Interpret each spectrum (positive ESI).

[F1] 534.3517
104.1051 22
114.0648 2
140.0675 5 C5H11NNaO2+
146.9580 2
146.9817 1
164.9927 2
176.1170 1
176.9962 2
184.0820 3
307.2196 2
352.2907 2
355.2650 2
381.1892 1
400.1581 1
431.2510 11 C20H41NaO6P+
432.2228 2
432.2600 2
441.2422 1
473.2524 1
475.0934 2
475.2784 100 C22H45NaO7P+ loss of C3H9N
476.2014 2
476.2828 34
477.2285 2
477.2859 8
534.3567 4 C25H54NNaO7P+ (precursor)
Annotation: [M+Na]+ of C25H54NO7P; a weak lead is 1-O-(2-methoxyhexadecyl)-glycerol-3-phosphocholine, CCCCCCCCCCCCCCC(COCC(O)COP(=O)([O-])OCC[N+](C)(C)C)OC or something close to it. It comes off at 5.8 min.
Possible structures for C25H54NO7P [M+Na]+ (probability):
1-O-(2-methoxyhexadecyl)-glycerol-3-phosphocholine, CCCCCCCCCCCCCCC(COCC(O)COP(=O)([O-])OCC[N+](C)(C)C)OC 0.53
CCCCCCCCCCCCCCCC(C)(O)OCC(O)COP(=O)([O-])OCC[N+](C)(C)C 0.05
CCCCCCCCCCCCCCCCOCC(COP(=O)([O-])OCC[N+](C)(C)C)OCO (in silico) 0.03
something else 0.39

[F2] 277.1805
109.0673 19
117.0715 10
123.1153 5
125.0593 7 C7H9O2+
133.0934 6
135.0782 5
137.0184 6
137.0592 100 C8H9O2+
138.0648 13
139.0591 7
145.1013 8 C11H13+
146.1125 5
151.0796 12
161.0874 9
170.9757 6
171.1250 11
191.0834 8
203.1757 6
207.1216 5
Annotation: Likely formula C17H24O3 ([M+H]+, ion C17H25O3+). It comes off at 5.6 min.

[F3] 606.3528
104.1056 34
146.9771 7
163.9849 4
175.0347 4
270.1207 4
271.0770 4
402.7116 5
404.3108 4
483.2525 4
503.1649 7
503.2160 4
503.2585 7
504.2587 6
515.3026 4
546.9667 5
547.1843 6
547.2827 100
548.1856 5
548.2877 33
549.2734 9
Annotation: The ion is C31H54NNaO7P+. Another ion of the same compound would help confirm this. It comes off at 5.7 min.

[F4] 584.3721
104.1053 71
105.0615 1
105.1091 4
117.0674 2
119.0841 2
121.1004 1
124.9999 13 C2H6O4P+
129.0667 1
147.1272 1
161.1358 1
170.0968 1
176.0396 1
176.0645 1
181.0265 5 C5H10O5P+
182.0347 1
184.0735 100 C5H15NO4P+
185.0789 7
185.1360 1
197.0831 1
198.0876 2
199.0401 2
389.9013 1
394.2330 1
446.2941 1
467.2699 1
558.0132 2
581.3365 1
584.3680 28 C31H55NO7P+ (precursor)
Annotation: Tentatively the lipid LPC 23:5 (C31H54NO7P, [M+H]+). It comes off at 5.7 min.

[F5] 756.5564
138.0571 1
146.9817 8
158.9656 2
184.0726 100 C5H15NO4P+
185.0804 7 C9H13O4+
196.0714 2
200.9635 2
207.0087 1
226.9410 3
293.9072 1
369.3288 2
370.2263 1
413.2640 7 C19H42O7P+
514.4589 3
515.4485 2
516.4847 2
577.5115 2
638.4317 5
639.4688 3
640.3282 2
695.4630 2
695.5057 1
697.5059 3
753.5278 2
754.5548 1
756.5654 32
Annotation: Likely formula C42H78NO8P ([M+H]+, ion C42H79NO8P+). Class: Glycerophospholipids. It comes off at 8.2 min.

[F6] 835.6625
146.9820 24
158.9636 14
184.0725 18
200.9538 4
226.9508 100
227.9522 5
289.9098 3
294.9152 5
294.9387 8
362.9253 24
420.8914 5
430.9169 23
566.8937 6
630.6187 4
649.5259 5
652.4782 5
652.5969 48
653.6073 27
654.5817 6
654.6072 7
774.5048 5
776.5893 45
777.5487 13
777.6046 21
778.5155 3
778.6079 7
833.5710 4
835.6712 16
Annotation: The ion is C47H93N2NaO6P+. It comes off at 12.2 min.

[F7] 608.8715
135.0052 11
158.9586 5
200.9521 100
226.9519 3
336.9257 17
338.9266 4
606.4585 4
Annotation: Reads as inorganic or metal-containing ion. It comes off at 9.3 min.

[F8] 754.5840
104.1136 4
128.0418 4
131.0858 7 C10H11+
146.9804 19
159.1196 7
173.1250 4
184.0722 100
184.8885 4
185.0750 4
200.9541 7
216.9220 4
233.2113 4
257.2291 41
258.2231 9
274.2520 21 C19H32N+
275.2062 4
275.2461 10 C18H31N2+
292.2455 6
292.2717 6
300.2782 11
397.3439 5
558.5280 4
570.5225 7
571.4349 5
574.4964 5
694.4111 4
694.5237 5 C39H73N3O5P+ loss of C3H8O
695.4356 4
Annotation: Ion formula probably C42H81N3O6P+. It comes off at 8.6 min.

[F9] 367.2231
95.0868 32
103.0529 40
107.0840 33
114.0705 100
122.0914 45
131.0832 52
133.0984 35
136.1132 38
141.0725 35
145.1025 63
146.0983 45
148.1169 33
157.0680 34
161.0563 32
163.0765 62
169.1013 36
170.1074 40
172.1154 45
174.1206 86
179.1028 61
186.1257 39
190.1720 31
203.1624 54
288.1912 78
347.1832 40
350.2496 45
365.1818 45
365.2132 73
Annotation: Ion formula probably C22H32NaO3+. It comes off at 6.2 min.

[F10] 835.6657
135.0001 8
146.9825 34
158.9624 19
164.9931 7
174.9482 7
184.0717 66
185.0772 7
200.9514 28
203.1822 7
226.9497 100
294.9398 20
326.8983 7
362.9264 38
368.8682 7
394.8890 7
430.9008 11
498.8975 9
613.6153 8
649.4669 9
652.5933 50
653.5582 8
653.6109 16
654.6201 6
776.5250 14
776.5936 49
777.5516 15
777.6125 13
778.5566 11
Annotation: Ion formula probably C49H92N2O6P+. It comes off at 9.1 min.

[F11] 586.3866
96.0524 6
97.1030 5
104.1051 54
105.1052 6
124.9950 21
133.1047 6
149.0294 5
181.0255 6 C5H10O5P+
184.0732 100 C5H15NO4P+
185.0663 5
218.9810 4
278.8829 4
283.0701 5
300.1461 5
309.9604 5
321.3422 5
405.2006 5 C19H34O7P+
431.3389 6
Annotation: Ion formula probably C31H57NO7P+. It comes off at 6.0 min.

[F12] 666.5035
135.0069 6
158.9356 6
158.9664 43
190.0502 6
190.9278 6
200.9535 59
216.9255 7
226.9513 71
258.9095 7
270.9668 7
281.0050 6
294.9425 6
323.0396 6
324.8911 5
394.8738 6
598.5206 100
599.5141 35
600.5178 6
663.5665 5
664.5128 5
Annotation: Reads as inorganic or metal-containing ion. It comes off at 9.5 min.

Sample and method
Source given for the study: animalia
Instrument: maXis
Preparation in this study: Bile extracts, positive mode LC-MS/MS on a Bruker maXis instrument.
Material: bile
Method: positive mode LC-MS/MS, maXis
Study: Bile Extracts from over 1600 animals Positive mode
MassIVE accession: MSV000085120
